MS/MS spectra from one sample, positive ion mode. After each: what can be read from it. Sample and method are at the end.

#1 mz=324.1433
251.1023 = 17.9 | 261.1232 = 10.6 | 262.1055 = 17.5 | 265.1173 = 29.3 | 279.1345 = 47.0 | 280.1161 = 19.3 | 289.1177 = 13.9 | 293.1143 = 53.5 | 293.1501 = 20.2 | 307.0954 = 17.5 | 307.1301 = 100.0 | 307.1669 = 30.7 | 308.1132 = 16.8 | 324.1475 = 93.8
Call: Best ion formula, uncertain: C16H22NO6+. The call may need more than this one scan. RT 2.4 min.

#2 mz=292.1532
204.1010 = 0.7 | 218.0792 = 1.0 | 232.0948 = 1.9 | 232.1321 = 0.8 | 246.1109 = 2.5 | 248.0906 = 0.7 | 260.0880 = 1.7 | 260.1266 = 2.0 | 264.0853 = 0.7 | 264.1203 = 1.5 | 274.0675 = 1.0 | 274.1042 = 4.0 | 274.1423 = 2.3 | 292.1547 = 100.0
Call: The ion is C16H22NO4+. RT 2.5 min.

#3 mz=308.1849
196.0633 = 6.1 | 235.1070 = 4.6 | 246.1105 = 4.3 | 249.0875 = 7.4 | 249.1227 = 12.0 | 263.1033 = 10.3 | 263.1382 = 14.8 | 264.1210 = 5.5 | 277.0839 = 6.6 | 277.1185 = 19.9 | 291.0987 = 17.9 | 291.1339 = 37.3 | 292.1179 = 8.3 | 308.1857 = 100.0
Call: Likely metal adduct ion. Confidence 0.80. RT 2.5 min.

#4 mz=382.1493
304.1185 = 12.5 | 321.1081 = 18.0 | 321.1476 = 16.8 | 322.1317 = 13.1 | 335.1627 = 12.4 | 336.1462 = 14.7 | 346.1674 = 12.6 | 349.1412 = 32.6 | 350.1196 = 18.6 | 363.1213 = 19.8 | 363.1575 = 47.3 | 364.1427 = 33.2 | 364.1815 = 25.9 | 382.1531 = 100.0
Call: Likely metal adduct ion. A better scan would help confirm this. Confidence 0.70. RT 2.8 min.

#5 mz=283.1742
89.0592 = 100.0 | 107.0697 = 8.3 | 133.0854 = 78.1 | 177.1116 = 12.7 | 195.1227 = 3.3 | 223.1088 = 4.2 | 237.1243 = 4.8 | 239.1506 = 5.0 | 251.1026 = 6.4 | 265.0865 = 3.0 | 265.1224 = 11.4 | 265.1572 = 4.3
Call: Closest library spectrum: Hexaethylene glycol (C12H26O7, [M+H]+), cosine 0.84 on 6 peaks; too weak to name it. Candidate ion formulas, none certain: C12H27O7+ 0.37. Fragments with one fitting formula: 133.0854 C6H13O3+, 107.0697 C4H11O3+, 89.0592 C4H9O2+. Possible markers: 133.0854 (polyethylene glycol unit), 89.0592 (polyethylene glycol unit). RT 2.7 min.

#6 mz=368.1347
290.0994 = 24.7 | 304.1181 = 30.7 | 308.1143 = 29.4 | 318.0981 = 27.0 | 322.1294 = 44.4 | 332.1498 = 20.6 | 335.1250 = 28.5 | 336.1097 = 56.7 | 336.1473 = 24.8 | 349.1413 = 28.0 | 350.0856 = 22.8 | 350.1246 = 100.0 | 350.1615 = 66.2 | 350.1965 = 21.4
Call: Likely metal adduct ion. A better scan would help confirm this. Confidence 0.69. RT 2.6 min.

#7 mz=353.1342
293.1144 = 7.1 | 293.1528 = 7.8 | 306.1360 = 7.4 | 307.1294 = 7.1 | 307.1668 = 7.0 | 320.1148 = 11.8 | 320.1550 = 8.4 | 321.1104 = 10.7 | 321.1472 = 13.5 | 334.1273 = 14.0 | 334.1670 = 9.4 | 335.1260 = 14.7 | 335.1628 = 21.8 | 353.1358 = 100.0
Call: Best ion formula, uncertain: C16H21N2O7+. A better scan would help confirm this. RT 2.8 min.

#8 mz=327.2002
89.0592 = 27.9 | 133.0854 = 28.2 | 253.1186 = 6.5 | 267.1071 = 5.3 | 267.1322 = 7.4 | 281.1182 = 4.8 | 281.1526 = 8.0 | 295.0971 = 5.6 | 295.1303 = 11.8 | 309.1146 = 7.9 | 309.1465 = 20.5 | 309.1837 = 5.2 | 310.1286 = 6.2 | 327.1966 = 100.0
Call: Fragments with one fitting formula: 133.0854 C6H13O3+, 89.0592 C4H9O2+. Possible markers: 133.0854 (polyethylene glycol unit), 89.0592 (polyethylene glycol unit). RT 3.0 min.

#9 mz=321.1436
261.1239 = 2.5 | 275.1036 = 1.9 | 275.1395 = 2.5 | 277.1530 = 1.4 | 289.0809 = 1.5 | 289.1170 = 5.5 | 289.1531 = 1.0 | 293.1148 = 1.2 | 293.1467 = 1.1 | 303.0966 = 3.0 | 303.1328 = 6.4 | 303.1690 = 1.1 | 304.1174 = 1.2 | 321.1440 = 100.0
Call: Mass differences fit NH3 to 304.1174, H2O to 303.1328, CH4O to 289.1170, CO2 to 277.1530. RT 2.7 min.

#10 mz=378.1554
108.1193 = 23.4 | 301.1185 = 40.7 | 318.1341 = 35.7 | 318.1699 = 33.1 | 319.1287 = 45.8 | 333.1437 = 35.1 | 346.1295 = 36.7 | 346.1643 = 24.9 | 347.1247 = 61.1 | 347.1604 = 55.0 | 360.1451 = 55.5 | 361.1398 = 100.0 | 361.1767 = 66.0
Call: Mass differences fit H2O to 360.1451, CH4O to 346.1295, C2H4O2 to 318.1341. RT 2.8 min.

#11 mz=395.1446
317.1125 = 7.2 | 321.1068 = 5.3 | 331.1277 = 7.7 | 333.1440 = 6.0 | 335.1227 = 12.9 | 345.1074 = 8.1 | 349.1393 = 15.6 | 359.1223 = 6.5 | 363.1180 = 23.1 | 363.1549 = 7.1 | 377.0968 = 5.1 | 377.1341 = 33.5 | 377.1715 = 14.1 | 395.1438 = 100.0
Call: Best ion formula, uncertain: C21H24NaO6+. A better scan would help confirm this. Confidence 0.65. RT 2.5 min.
Peak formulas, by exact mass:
317.1125: C19H18NaO3+ (C2H6O3 lost)
333.1440: C20H22NaO3+ (CH2O3 lost)
349.1393: C20H22NaO4+ (CH2O2 lost)
363.1180: C20H20NaO5+ (CH4O lost)
377.1341: C21H22NaO5+ (H2O lost)
395.1438: C21H24NaO6+ (precursor)

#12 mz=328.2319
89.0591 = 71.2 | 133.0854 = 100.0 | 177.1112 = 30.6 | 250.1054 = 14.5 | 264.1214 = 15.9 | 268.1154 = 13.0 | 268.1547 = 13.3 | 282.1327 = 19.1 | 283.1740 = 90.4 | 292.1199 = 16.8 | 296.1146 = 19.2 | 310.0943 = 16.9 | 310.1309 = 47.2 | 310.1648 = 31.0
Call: Ion C14H34NO7+, likely [M+NH4]+ of C14H30O7; structure open. Confidence 0.81. RT 2.6 min.
Peak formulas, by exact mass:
89.0591: C4H9O2+
133.0854: C6H13O3+
177.1112: C8H17O4+
283.1740: C12H27O7+ (C2H7N lost)
Ranked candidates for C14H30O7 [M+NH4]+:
CCOCCOCCOCCOCCOCCOCCO, p=0.10
CCC(O)COCCOCCOCCOCCOCCO, p=0.04
not listed, p=0.86

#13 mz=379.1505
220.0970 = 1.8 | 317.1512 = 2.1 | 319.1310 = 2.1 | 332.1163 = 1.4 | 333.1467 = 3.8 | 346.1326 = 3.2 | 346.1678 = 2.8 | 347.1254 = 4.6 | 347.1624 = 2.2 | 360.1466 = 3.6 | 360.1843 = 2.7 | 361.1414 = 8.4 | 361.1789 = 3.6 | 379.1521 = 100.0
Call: Best ion formula, uncertain: C21H24NaO5+. A better scan would help confirm this. RT 2.6 min.

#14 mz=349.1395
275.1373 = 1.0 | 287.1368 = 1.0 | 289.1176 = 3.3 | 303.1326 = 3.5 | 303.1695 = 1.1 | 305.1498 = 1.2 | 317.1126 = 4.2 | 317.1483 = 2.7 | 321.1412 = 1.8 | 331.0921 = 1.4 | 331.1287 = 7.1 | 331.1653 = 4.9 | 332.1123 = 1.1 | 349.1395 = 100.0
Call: Mass differences fit H2O to 331.1287, CH4O to 317.1126, CH2O2 to 303.1326, C2H4O2 to 289.1176. RT 2.7 min.

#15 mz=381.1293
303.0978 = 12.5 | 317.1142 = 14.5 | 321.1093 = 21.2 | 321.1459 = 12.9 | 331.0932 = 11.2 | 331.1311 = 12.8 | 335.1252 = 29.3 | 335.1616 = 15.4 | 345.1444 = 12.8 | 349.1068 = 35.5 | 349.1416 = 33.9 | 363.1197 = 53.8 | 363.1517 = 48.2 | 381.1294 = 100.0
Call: No confident match or formula. RT 2.5 min.

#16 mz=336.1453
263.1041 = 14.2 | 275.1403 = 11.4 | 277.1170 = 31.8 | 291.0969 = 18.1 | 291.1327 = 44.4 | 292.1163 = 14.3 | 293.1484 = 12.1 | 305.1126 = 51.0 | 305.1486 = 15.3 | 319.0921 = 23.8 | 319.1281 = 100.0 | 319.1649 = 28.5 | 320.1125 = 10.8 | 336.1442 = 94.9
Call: Likely metal adduct ion. Confidence 0.50. RT 2.4 min.

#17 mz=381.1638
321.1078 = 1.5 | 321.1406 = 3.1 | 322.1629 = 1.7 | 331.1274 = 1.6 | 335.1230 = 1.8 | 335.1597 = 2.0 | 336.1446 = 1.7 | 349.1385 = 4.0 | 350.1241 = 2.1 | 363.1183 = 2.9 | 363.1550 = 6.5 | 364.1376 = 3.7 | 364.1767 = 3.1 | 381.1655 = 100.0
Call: Mass differences fit NH3 to 364.1376. RT 2.9 min.

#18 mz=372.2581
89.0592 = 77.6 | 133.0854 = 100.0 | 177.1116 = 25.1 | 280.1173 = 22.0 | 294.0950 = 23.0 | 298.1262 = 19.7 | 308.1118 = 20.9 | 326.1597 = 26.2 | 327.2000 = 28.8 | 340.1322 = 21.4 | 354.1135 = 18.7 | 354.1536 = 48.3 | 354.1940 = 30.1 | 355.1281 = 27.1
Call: The ion is C16H38NO8+. A better scan would help confirm this. RT 3.0 min.

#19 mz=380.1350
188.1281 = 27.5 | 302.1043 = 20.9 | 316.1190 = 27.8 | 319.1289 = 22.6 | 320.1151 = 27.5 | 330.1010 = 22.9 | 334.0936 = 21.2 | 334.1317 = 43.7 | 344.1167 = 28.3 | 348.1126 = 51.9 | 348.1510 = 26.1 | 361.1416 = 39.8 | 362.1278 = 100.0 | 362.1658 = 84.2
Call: Mass differences fit C2H6O to 334.0936, CH2O2 + H2O to 316.1190. RT 2.4 min.

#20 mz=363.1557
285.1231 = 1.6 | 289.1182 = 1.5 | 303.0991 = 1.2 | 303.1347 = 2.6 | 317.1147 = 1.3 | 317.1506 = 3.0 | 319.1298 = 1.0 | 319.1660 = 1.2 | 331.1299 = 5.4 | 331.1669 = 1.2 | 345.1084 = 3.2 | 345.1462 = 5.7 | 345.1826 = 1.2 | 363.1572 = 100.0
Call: Mass differences fit CH4O to 331.1299, CO2 to 319.1660, CH2O2 to 317.1506, C2H4O2 to 303.1347. RT 3.0 min.

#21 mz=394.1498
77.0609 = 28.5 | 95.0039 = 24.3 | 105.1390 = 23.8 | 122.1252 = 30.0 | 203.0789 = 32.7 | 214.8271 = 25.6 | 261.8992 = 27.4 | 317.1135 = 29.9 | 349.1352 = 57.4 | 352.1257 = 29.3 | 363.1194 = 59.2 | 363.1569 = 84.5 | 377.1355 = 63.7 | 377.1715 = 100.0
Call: Best ion formula, uncertain: C19H24NO8+. A better scan would help confirm this. RT 3.1 min.

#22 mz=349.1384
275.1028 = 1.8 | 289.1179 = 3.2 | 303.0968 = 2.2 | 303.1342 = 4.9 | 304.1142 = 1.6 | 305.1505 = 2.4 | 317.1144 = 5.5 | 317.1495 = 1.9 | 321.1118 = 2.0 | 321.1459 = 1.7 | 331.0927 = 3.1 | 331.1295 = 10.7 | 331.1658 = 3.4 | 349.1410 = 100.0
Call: Mass differences fit C2H6O to 303.0968, C2H4O2 to 289.1179. RT 2.3 min.

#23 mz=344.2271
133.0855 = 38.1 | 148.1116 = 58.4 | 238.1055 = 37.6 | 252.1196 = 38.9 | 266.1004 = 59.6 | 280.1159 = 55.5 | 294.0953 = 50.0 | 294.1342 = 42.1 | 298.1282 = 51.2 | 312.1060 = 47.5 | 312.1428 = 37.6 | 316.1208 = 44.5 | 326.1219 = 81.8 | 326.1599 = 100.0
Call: The ion is C14H34NO8+. A better scan would help confirm this. RT 3.0 min.

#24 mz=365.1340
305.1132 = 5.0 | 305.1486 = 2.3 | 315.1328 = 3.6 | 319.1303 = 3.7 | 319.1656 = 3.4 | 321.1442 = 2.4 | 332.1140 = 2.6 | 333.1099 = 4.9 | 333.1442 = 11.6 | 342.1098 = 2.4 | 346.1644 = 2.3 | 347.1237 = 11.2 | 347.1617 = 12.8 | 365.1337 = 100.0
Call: Best ion formula, uncertain: C20H22NaO5+. RT 2.8 min.

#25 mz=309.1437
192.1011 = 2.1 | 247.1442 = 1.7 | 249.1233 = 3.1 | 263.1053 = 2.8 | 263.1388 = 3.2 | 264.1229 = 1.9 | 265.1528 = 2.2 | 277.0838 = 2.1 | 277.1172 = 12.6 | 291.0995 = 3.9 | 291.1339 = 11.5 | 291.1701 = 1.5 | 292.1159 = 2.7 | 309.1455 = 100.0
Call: Mass differences fit NH3 to 292.1159, CH4O to 277.1172, CH2O2 to 263.1388, C2H4O2 to 249.1233. RT 2.7 min.

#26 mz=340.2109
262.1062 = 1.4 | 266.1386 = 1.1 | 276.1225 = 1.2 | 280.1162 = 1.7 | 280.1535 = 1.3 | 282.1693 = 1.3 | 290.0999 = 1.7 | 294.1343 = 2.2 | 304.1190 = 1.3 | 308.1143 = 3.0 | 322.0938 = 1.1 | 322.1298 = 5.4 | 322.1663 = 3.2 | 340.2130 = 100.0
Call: Probably not a sample metabolite as such: calcium adduct ion, CaC12H34N3O5+. Confidence 0.52. RT 3.0 min.

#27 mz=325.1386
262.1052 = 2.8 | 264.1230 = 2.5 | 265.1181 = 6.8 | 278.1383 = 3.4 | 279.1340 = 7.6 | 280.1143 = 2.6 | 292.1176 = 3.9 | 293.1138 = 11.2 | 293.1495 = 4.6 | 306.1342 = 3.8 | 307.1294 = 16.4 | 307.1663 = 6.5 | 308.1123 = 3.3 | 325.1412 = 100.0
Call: Mass differences fit NH3 to 308.1123, C2H4O2 to 265.1181. RT 2.7 min.

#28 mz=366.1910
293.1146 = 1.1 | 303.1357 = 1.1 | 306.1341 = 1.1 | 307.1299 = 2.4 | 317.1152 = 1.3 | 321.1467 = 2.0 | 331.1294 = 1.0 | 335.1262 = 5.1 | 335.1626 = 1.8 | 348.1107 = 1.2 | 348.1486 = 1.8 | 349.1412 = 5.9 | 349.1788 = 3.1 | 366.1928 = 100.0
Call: Unassigned. RT 2.8 min.

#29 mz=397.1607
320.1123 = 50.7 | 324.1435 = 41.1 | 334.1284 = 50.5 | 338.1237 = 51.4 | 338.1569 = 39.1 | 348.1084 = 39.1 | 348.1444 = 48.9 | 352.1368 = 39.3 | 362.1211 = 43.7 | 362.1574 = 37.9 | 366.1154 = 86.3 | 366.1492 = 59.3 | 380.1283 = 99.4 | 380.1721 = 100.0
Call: Best ion formula, uncertain: C19H21N6O4+. RT 2.9 min.

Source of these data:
Source given for the study: environmental samples
Instrument: Q Exactive
Study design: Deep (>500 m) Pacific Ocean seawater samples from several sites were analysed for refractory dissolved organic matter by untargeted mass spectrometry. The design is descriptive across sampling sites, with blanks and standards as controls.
This injection: material: deep seawater dissolved organic matter; setting: Station M, Pacific, deep water (>500 m)
Dataset: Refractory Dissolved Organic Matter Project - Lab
